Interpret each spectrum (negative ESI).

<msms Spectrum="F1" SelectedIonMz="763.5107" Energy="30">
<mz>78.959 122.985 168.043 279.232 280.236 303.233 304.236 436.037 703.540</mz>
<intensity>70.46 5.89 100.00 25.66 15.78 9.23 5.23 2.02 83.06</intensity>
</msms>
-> Probably PE 38:6, C43H74NO8P, as [M-H]-. What was isolated is the M+1 isotope of that ion. Confidence 0.82. The spectrum may be mixed. tR 15.7 min.

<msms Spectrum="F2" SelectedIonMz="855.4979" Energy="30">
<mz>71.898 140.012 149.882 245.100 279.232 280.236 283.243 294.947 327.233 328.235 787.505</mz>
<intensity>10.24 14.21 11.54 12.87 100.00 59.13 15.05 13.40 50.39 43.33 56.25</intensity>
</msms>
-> Ion formula probably C43H77NaO13P-. Another ion of the same compound would help confirm this. tR 15.1 min.

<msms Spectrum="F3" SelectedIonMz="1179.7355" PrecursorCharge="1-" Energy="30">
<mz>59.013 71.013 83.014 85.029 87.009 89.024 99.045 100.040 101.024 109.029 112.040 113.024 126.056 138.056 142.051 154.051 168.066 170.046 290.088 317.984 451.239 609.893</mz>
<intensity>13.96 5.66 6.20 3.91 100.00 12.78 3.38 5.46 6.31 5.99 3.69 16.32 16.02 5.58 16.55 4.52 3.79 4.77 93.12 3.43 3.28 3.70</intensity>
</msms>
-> Likely formula C59H108N2O21 ([M-H]-, ion C59H107N2O21-). Likely class: Sphingolipids. Confidence 0.91. tR 15.8 min.
Ranked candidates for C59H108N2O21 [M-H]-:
GM3 d18:1/18:0, CCCCCCCCCCCCCC=CC(O)C(COC1OC(CO)C(OC2OC(CO)C(O)C(OC3(C(=O)O)CC(O)C(NC(C)=O)C(C(O)C(O)CO)O3)C2O)C(O)C1O)NC(=O)CCCCCCCCCCCCCCCCC: 0.27
GM3 d20:1/16:0, CCCCCCCCCCCCCCCC=CC(O)C(COC1OC(CO)C(OC2OC(CO)C(O)C(OC3(C(=O)O)CC(O)C(NC(C)=O)C(C(O)C(O)CO)O3)C2O)C(O)C1O)NC(=O)CCCCCCCCCCCCCCC: 0.13
CCCCCCCCCCCCCCCCC=CC(O)C(COC1OC(CO)C(OC2OC(CO)C(O)C(OC3(C(=O)O)CC(O)C(NC(C)=O)C(C(O)C(O)CO)O3)C2O)C(O)C1O)NC(=O)CCCCCCCCCCCCCC: 0.04
CCCCCCCCCCCCCCCCCC=CC(O)C(COC1OC(CO)C(OC2OC(CO)C(O)C(OC3(C(=O)O)CC(O)C(NC(C)=O)C(C(O)C(O)CO)O3)C2O)C(O)C1O)NC(=O)CCCCCCCCCCCCC: 0.04
CCCCCCCCCCC=CC(O)C(COC1OC(CO)C(OC2OC(CO)C(O)C(OC3(C(=O)O)CC(O)C(NC(C)=O)C(C(O)C(O)CO)O3)C2O)C(O)C1O)NC(=O)CCCCCCCCCCCCCCCCCCCC: 0.03
none of these: 0.49
Peak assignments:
290.088 C11H16NO8-
170.046 C7H8NO4-
154.051 C7H8NO3-
142.051 C6H8NO3-
138.056 C7H8NO2-
126.056 C6H8NO2-
113.024 C5H5O3-
109.029 C6H5O2-
101.024 C4H5O3-
100.040 C4H6NO2-
89.024 C3H5O3-
87.009 C3H3O3-
83.014 C4H3O2-
71.013 C3H3O2-
59.013 C2H3O2-

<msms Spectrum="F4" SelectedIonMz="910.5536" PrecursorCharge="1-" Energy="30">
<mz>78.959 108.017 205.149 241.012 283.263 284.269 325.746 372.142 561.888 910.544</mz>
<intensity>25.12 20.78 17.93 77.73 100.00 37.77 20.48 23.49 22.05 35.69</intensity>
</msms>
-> Lipid PI 40:6 (C49H83O13P, [M-H]-); chains and positions are not fixed. What was isolated is the M+1 isotope of that ion. Confidence 0.91. tR 16.1 min.

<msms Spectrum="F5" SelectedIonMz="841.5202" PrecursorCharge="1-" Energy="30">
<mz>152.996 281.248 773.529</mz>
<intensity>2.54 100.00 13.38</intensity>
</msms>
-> Ion formula probably C43H79NaO12P-. tR 15.9 min.
Peak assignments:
281.248 C18H33O2-

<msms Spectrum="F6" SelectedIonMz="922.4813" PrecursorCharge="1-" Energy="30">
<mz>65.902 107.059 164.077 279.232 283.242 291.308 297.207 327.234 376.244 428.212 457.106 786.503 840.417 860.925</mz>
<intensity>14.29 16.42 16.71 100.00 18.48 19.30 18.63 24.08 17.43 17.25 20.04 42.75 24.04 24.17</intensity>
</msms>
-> Ion formula probably C47H72NO17-. Confidence 0.56. tR 15.1 min.
Ranked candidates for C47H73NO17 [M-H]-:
Amphotericin B, CC1C=CC=CC=CC=CC=CC=CC=CC(OC2OC(C)C(O)C(N)C2O)CC2OC(O)(CC(O)CC(O)C(O)CCC(O)CC(O)CC(=O)OC(C)C(C)C1O)CC(O)C2C(=O)O: 0.30
none of these: 0.70
Peak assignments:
840.417 C45H62NO14- (C2H10O3 lost)
457.106 C15H23NO15-•
428.212 C17H34NO11-
297.207 C17H29O4-
283.242 C21H31-
279.232 C18H31O2-

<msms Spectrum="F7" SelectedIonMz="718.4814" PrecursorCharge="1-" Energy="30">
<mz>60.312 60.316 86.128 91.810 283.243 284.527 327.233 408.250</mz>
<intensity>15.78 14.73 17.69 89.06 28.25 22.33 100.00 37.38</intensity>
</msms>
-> Lipid PE O-36:7 (C41H70NO7P, [M-H]-); chains and positions are not fixed. tR 15.5 min.

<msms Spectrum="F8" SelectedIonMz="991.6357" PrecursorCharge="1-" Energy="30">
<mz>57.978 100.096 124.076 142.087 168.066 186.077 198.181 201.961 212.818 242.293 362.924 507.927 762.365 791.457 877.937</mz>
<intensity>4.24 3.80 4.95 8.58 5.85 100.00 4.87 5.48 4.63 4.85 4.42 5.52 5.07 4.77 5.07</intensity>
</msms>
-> No formula scored well. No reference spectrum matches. tR 16.0 min.

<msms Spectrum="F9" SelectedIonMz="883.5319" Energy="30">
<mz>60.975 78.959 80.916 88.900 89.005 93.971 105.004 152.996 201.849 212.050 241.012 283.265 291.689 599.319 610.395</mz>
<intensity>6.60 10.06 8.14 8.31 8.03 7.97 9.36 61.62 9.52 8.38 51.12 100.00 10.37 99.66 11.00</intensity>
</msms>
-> Likely formula C47H81O13P ([M-H]-, ion C47H80O13P-). Likely class: Glycerophospholipids. Confidence 0.90. tR 16.2 min.
Peak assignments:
599.319 C27H52O12P-
283.265 C18H35O2-
241.012 C6H10O8P-
152.996 C3H6O5P-
78.959 O3P-

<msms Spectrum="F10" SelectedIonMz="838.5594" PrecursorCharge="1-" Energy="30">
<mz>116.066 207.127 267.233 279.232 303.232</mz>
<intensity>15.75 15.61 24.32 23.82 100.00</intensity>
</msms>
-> Ion formula probably C46H81NO10P-. tR 15.7 min.
Peak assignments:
303.232 C20H31O2-
267.233 C17H31O2-
207.127 C12H17NO2-•

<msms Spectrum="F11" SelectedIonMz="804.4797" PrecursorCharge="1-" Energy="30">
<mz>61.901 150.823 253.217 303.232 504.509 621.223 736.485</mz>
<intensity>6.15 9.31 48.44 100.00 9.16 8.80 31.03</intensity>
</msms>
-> A weak lead: PE 36:5, C41H72NO8P, [M-H+HCOONa]-. Another ion of the same compound would help confirm this. Confidence 0.64. tR 15.3 min.
Peak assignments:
303.232 C20H31O2-
253.217 C16H29O2-

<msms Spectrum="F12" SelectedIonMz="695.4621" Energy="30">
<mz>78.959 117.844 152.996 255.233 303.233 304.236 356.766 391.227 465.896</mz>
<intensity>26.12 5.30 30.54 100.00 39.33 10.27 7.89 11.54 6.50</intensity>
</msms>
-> A weak lead: PA 36:4, C39H69O8P, [M-H]-. Confidence 0.67. tR 16.3 min.
Peak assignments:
303.233 C20H31O2-
255.233 C16H31O2-
152.996 C3H6O5P-
78.959 O3P-

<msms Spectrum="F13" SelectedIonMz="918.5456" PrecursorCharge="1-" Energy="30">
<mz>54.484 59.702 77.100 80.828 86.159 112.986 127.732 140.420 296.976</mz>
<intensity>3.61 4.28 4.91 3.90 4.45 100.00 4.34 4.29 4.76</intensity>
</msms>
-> Ion formula probably C48H82NNaO12P-. Another ion of the same compound would help confirm this. Confidence 0.84. tR 15.9 min.
Peak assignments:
112.986 C2H2NaO4-

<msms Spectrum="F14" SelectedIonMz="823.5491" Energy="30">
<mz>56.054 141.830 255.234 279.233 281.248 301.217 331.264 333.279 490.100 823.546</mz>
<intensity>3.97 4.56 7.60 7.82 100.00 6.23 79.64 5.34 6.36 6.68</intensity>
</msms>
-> No formula scored well. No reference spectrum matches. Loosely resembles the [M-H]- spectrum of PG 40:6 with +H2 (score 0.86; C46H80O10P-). tR 15.3 min.

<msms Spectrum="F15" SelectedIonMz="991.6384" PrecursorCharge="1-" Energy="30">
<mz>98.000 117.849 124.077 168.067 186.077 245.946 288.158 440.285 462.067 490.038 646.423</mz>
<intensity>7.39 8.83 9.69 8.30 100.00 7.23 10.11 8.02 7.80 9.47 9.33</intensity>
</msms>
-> No formula scored well. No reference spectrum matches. tR 14.9 min.

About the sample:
MS platform: Thermo Q Exactive Orbitrap
Run type: pooled QC
Method: negative mode
Sample: genotype: CHCHD10 S55L Het; sample source: Heart; chromatography: Reversed phase; Imtakt Cadenza CD-C18 (150 x 2.1mm, 3um); material: Heart
Data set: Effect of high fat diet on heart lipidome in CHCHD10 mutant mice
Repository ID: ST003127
